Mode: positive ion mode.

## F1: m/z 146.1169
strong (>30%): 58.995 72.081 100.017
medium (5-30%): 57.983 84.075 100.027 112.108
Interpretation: Ion formula probably C7H16NO2+. Some main peaks are unassigned, so the spectrum may be mixed. The spectrum may be mixed. RT = 3.8 min

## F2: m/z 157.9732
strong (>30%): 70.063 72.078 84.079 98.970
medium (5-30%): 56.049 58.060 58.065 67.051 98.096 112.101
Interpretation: Formula: undetermined. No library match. The spectrum may be mixed. RT = 3.8 min

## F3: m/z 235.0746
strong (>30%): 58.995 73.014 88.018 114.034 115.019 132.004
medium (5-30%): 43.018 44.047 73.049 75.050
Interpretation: By mass alone: 43.018 C2H3O+. Formula: undetermined. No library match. The spectrum may be mixed. RT = 3.8 min

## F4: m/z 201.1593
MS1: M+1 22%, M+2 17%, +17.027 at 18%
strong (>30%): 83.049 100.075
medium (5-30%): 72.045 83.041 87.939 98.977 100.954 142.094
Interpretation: Ion formula probably C10H21N2O2+. Estimated probability 0.67. RT = 3.8 min.
Annotated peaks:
- 100.075 = C5H10NO+
- 83.049 = C5H7O+
- 72.045 = C3H6NO+

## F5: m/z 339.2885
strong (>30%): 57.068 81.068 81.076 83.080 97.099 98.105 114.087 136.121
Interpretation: Ion formula C21H39O3+; adduct and structure open. This scan alone may not settle the call. Some main peaks are unassigned, so the spectrum may be mixed. The spectrum may be mixed. RT = 3.8 min

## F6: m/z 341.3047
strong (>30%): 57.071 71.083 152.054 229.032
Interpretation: Ion formula C21H41O3+; adduct and structure open. RT = 3.8 min

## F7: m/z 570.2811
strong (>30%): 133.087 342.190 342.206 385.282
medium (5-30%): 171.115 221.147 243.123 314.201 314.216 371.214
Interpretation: A weak lead: LPS 22:6, C28H44NO9P, [M+H]+. This scan alone may not settle the call. Estimated probability 0.69. The spectrum may be mixed. RT = 3.8 min.
Annotated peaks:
- 342.190 = C17H28NO6+
- 243.123 = C12H19O5+
- 171.115 = C13H15+

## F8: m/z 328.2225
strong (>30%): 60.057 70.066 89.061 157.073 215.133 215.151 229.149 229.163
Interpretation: Ion formula probably C16H30N3O4+. Estimated probability 0.52. RT = 3.8 min.
Annotated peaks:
- 70.066 = C4H8N+
Chance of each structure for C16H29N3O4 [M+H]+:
- CCC(C)C(NC(=O)C1CCCN1C(=O)C(N)C(C)C)C(=O)O (0.17)
- Diprotin B, CC(C)CC(NC(=O)C1CCCN1C(=O)C(N)C(C)C)C(=O)O (0.06)
- Ile-Pro-Val, CCC(C)C(N)C(=O)N1CCCC1C(=O)NC(C(=O)O)C(C)C (0.05)
- Leu-Pro-Val, CC(C)CC(N)C(=O)N1CCCC1C(=O)NC(C(=O)O)C(C)C (0.03)
- other (0.69)

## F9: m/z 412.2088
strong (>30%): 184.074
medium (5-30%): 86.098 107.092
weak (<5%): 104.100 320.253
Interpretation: A weak lead: LPC 9:1;O, C17H34NO8P, [M+H]+. This scan alone may not settle the call. Estimated probability 0.71. The spectrum may be mixed. RT = 3.8 min

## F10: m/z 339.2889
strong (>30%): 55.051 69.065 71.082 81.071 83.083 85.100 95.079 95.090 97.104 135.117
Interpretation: Ion formula C21H39O3+; adduct and structure open. Possibly formed in the source. Some main peaks are unassigned, so the spectrum may be mixed. RT = 3.8 min

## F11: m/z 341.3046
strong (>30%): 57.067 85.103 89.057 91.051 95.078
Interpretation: Ion formula probably C21H41O3+. The spectrum may be mixed. RT = 3.8 min

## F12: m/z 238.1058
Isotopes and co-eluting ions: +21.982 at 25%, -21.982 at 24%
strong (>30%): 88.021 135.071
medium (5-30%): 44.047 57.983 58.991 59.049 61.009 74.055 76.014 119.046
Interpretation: Ion formula C12H16NO4+; adduct and structure open. This scan alone may not settle the call. Some main peaks are unassigned, so the spectrum may be mixed. RT = 3.8 min

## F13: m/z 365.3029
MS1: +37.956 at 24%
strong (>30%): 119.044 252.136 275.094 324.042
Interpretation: Ion formula probably C23H41O3+. This scan alone may not settle the call. Some main peaks are unassigned, so the spectrum may be mixed. RT = 3.8 min

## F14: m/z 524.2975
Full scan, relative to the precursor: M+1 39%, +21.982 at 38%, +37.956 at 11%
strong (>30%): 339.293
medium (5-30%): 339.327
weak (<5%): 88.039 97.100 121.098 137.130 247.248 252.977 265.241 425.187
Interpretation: Ion formula C24H47NO9P+; adduct and structure open. This scan alone may not settle the call. RT = 3.8 min

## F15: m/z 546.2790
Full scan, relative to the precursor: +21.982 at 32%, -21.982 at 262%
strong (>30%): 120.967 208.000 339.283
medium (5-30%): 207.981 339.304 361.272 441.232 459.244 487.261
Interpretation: A weak lead: LPS 18:1, C24H46NO9P, [M+Na]+. Estimated probability 0.51. RT = 3.8 min.
Annotated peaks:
- 120.967 = C2H2O4P+

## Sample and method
Sample origin: Homo sapiens
Mass spectrometer: ABI Sciex 6600 TripleTOF
This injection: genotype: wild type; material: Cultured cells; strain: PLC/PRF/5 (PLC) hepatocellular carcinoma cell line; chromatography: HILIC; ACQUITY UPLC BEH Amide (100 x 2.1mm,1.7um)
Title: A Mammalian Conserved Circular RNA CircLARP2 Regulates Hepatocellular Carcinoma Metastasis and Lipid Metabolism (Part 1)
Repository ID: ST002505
